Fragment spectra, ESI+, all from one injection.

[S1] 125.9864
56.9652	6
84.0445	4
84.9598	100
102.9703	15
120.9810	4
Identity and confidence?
Likely calcium adduct ion: CaC3H4NO2+. Confidence 0.65. Retention 8.4 min.

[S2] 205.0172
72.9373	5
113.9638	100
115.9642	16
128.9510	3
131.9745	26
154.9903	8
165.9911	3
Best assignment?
Likely inorganic or metal-containing ion. Confidence 0.80. Retention 8.4 min.

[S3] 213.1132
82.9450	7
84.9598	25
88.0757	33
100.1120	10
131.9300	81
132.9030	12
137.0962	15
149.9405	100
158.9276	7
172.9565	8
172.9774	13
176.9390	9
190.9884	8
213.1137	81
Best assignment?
Likely inorganic or metal-containing ion. A better scan would help confirm this. Confidence 0.78. Retention 8.4 min.
